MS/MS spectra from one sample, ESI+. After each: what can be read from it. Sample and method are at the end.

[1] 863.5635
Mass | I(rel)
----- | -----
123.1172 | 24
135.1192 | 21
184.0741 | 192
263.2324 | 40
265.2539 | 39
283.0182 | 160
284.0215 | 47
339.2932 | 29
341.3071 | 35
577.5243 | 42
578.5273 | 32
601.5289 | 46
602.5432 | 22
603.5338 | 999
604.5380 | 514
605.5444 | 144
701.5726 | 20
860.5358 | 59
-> C45H84O13P+; most likely C45H83O13P as [M+H]+. No structure assigned. Estimated probability 0.81. Retention 10.2 min.
Peak formulas, by exact mass: m/z 603.5338 C39H71O4+ | m/z 577.5243 C37H69O4+ | m/z 184.0741 C9H12O4+•

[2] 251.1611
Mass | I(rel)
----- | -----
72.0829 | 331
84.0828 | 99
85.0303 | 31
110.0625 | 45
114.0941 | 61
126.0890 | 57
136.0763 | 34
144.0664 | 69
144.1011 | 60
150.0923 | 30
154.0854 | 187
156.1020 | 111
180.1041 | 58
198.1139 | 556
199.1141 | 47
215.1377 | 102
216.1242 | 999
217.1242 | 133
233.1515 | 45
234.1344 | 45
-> C10H23N2O5+; most likely C10H22N2O5 as [M+H]+. No structure assigned. A better scan would help confirm this. Estimated probability 0.87. Retention 0.2 min.
Peak formulas, by exact mass: m/z 234.1344 C10H20NO5+ | m/z 233.1515 C10H21N2O4+ | m/z 216.1242 C10H18NO4+ | m/z 198.1139 C10H16NO3+ | m/z 156.1020 C8H14NO2+

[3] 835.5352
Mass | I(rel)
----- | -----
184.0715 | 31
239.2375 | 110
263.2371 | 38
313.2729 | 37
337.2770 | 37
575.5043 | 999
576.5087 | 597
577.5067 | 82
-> Likely the lipid PI 34:2 (C43H79O13P, [M+H]+). This ion alone may not settle the call. Estimated probability 0.84. Retention 8.1 min.
Peak formulas, by exact mass: m/z 575.5043 C37H67O4+ | m/z 239.2375 C16H31O+

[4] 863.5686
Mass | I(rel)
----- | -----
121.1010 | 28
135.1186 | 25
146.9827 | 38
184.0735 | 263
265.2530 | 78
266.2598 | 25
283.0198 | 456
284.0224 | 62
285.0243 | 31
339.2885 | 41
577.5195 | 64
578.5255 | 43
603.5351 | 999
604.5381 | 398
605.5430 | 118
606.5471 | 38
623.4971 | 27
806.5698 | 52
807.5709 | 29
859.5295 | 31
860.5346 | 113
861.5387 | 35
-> C45H84O13P+; most likely C45H83O13P as [M+H]+. No structure assigned. Estimated probability 0.81. Retention 9.5 min.
Peak formulas, by exact mass: m/z 603.5351 C39H71O4+ | m/z 577.5195 C37H69O4+ | m/z 265.2530 C18H33O+ | m/z 184.0735 C9H12O4+•

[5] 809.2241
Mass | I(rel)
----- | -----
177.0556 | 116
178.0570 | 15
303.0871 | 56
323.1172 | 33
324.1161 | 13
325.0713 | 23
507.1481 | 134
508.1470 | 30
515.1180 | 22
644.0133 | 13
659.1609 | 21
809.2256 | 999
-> C38H42NaO18+; most likely C38H42O18 as [M+Na]+. No structure assigned. This ion alone may not settle the call. Estimated probability 0.81. Retention 4.9 min.
Peak formulas, by exact mass: m/z 809.2256 precursor | m/z 508.1470 C20H28O15+• | m/z 507.1481 C22H28NaO12+ | m/z 303.0871 C16H15O6+ | m/z 177.0556 C10H9O3+

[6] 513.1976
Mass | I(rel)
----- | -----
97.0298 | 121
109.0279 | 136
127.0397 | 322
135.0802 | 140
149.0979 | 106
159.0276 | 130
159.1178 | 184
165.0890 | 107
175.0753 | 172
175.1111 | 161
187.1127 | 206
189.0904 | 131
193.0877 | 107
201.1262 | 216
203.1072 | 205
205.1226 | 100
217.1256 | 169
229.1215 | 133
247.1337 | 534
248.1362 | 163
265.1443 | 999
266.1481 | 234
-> C24H33O12+; most likely C24H32O12 as [M+H]+. No structure assigned. Estimated probability 0.84. Retention 3.4 min.
Peak formulas, by exact mass: m/z 265.1443 C15H21O4+ | m/z 247.1337 C15H19O3+ | m/z 205.1226 C13H17O2+ | m/z 203.1072 C13H15O2+ | m/z 193.0877 C11H13O3+ | m/z 187.1127 C13H15O+ | m/z 175.0753 C11H11O2+ | m/z 159.1178 C12H15+ | m/z 135.0802 C9H11O+ | m/z 127.0397 C6H7O3+ | m/z 109.0279 C6H5O2+

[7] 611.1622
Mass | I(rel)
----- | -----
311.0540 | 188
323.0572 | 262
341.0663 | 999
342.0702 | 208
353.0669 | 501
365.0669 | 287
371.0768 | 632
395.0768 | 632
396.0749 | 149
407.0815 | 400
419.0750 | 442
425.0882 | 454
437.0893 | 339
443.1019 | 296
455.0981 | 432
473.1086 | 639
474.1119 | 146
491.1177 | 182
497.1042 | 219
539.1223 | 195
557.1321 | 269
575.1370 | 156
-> Ion formula C27H31O16+; adduct and structure open. Estimated probability 1.00. Retention 3.2 min.
Peak formulas, by exact mass: m/z 557.1321 C27H25O13+ | m/z 539.1223 C27H23O12+ | m/z 491.1177 C23H23O12+ | m/z 473.1086 C23H21O11+ | m/z 407.0815 C15H19O13+ | m/z 371.0768 C19H15O8+ | m/z 353.0669 C19H13O7+ | m/z 341.0663 C18H13O7+ | m/z 323.0572 C18H11O6+

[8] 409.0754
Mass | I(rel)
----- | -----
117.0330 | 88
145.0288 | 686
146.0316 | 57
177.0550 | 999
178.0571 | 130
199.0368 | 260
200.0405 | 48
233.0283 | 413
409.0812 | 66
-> Tentatively O-Feruloylgalactaric acid, COc1cc(C=CC(=O)OC(C(=O)O)C(O)C(O)C(O)C(=O)O)ccc1O (C16H18O11, [M+Na]+). Class: Organooxygen compounds. Estimated probability 0.68. Retention 1.4 min.
Peak formulas, by exact mass: m/z 233.0283 C6H10NaO8+ | m/z 199.0368 C10H8NaO3+ | m/z 177.0550 C10H9O3+ | m/z 145.0288 C9H5O2+ | m/z 117.0330 C8H5O+
Possible structures for C16H18O11 [M+Na]+ (probability): O-Feruloylgalactaric acid, COc1cc(C=CC(=O)OC(C(=O)O)C(O)C(O)C(O)C(=O)O)ccc1O 68% | not listed 32%

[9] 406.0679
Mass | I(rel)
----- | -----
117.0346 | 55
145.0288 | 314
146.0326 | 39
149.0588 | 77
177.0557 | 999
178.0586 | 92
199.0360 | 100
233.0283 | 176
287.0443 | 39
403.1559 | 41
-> Tentative formulas, best first: C20H12N3O7+ (95% of fragment height). Retention 2.6 min.

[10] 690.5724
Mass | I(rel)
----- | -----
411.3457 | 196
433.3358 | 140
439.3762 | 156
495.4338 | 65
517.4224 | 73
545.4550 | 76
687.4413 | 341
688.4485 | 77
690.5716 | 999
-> Ion formula probably C41H78NaO6+. The selected precursor is its M+1 isotope peak. Retention 11.9 min.

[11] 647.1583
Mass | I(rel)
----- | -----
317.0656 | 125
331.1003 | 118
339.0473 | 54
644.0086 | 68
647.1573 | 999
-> C28H32NaO16+; most likely C28H32O16 as [M+Na]+. No structure assigned. Class: Flavonoids. Estimated probability 0.75. Retention 4.0 min.
Peak formulas, by exact mass: m/z 647.1573 precursor | m/z 331.1003 C12H20NaO9+
Possible structures for C28H32O16 [M+Na]+ (probability): 3'-Methoxy-3,5,4'-trihydroxyflavone-7-neohesperidoside, COc1cc(-c2oc3cc(OC4OC(CO)C(O)C(O)C4OC4OC(C)C(O)C(O)C4O)cc(O)c3c(=O)c2O)ccc1O 23% | COc1cc(-c2oc3cc(OC4OC(COC5OC(C)C(O)C(O)C5O)C(O)C(O)C4O)cc(O)c3c(=O)c2O)ccc1O 16% | COc1c(-c2ccc(O)c(O)c2)oc2cc(OC3OC(COC4OC(C)C(O)C(O)C4O)C(O)C(O)C3O)cc(O)c2c1=O 8% | COc1ccc(-c2oc3cc(OC4OC(COC5OC(C)C(O)C(O)C5O)C(O)C(O)C4O)cc(O)c3c(=O)c2O)cc1O 8% | COc1ccc(-c2oc3cc(OC4OC(CO)C(O)C(O)C4OC4OC(C)C(O)C(O)C4O)cc(O)c3c(=O)c2O)cc1O 8% | not listed 37%

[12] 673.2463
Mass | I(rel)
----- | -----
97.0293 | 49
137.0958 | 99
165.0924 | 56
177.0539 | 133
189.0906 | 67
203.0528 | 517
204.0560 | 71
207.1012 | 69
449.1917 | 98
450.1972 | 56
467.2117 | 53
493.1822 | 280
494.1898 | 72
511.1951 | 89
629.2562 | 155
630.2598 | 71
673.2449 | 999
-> Tentatively CC1(C)OC2CC(=O)OCC23C1CC(=O)C1(C)C3CCC(C)(C(OC2OC(CO)C(O)C(O)C2O)c2ccoc2)C12OC2C(=O)O or a related isomer (C32H42O14, [M+Na]+). Class: Prenol lipids. Estimated probability 0.53. Retention 3.8 min.
Peak formulas, by exact mass: m/z 673.2449 precursor | m/z 629.2562 C31H42NaO12+ | m/z 511.1951 C26H32NaO9+ | m/z 203.0528 C6H12NaO6+ | m/z 177.0539 C8H10NaO3+ | m/z 165.0924 C10H13O2+ | m/z 137.0958 C9H13O+ | m/z 97.0293 C5H5O2+
Possible structures for C32H42O14 [M+Na]+ (probability): CC1(C)OC2CC(=O)OCC23C1CC(=O)C1(C)C3CCC(C)(C(OC2OC(CO)C(O)C(O)C2O)c2ccoc2)C12OC2C(=O)O 53% | Ichangin 4-glucoside, CC(C)(O)C1CC(=O)C2(C)C(CCC3(C)C(c4ccoc4)OC(=O)C4OC432)C12COC(=O)CC2OC1OC(CO)C(O)C(O)C1O 6% | CC(C)(OC1OC(CO)C(O)C(O)C1O)C1CC(=O)C2(C)C(CCC3(C)C(c4ccoc4)OC(=O)C4OC432)C12COC(=O)CC2O 4% | CC(C)(O)C1CC(=O)C2(C)C(CCC3(C)C(OC4OC(CO)C(O)C(O)C4O)(c4ccoc4)OC(=O)C4OC423)C1(C)C=CC(=O)O 4% | not listed 33%

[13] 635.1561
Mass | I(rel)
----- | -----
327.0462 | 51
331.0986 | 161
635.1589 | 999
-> C27H32NaO16+; most likely C27H32O16 as [M+Na]+. No structure assigned. Class: Flavonoids. This ion alone may not settle the call. Estimated probability 0.92. Retention 2.7 min.
Peak formulas, by exact mass: m/z 635.1589 precursor | m/z 331.0986 C21H15O4+

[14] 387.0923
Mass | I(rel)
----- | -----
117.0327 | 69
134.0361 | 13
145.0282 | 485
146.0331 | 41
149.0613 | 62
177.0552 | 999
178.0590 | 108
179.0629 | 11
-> Tentatively O-Feruloylgalactaric acid, COc1cc(C=CC(=O)OC(C(=O)O)C(O)C(O)C(O)C(=O)O)ccc1O (C16H18O11, [M+H]+). Estimated probability 0.50. Retention 1.7 min.
Peak formulas, by exact mass: m/z 177.0552 C10H9O3+ | m/z 149.0613 C9H9O2+ | m/z 145.0282 C9H5O2+
Possible structures for C16H18O11 [M+H]+ (probability): O-Feruloylgalactaric acid, COc1cc(C=CC(=O)OC(C(=O)O)C(O)C(O)C(O)C(=O)O)ccc1O 50% | not listed 50%

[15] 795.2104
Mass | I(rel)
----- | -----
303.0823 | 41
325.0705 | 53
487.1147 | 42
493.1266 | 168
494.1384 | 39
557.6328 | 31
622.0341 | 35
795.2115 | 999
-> Tentatively COc1ccc(C2CC(=O)c3c(O)cc(OC4OC(COC5OC(C)C(O)C(O)C5O)C(O)C(OC(=O)C=Cc5ccc(O)c(O)c5)C4O)cc3O2)cc1O or a related isomer (C37H40O18, [M+Na]+). This ion alone may not settle the call. Estimated probability 0.50. Retention 4.7 min.
Peak formulas, by exact mass: m/z 795.2115 precursor | m/z 493.1266 C28H22NaO7+

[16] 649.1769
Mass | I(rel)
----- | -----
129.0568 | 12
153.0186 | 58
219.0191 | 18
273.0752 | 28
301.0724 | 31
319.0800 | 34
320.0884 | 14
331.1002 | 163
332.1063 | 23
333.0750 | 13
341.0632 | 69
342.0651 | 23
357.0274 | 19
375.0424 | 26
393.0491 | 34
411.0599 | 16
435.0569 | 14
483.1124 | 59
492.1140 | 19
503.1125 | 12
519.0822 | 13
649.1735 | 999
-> C28H34NaO16+; most likely C28H34O16 as [M+Na]+. No structure assigned. Class: Flavonoids. A better scan would help confirm this. Estimated probability 0.91. Retention 3.4 min.
Peak formulas, by exact mass: m/z 649.1735 precursor | m/z 492.1140 C19H24O15+• | m/z 483.1124 C19H24NaO13+ | m/z 393.0491 C8H18NaO16+ | m/z 375.0424 C10H15O15+ | m/z 341.0632 C16H14NaO7+ | m/z 333.0750 C18H14NaO5+ | m/z 331.1002 C12H20NaO9+ | m/z 319.0800 C14H16NaO7+ | m/z 301.0724 C16H13O6+ | m/z 273.0752 C13H14NaO5+ | m/z 153.0186 C7H5O4+

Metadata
Source given for the study: food metagenome
Instrument: maXis
Material: some fruit (kumquat peel?)
Method: dilution 1x
Study: GFOP - subsets - Qemistree
Accession: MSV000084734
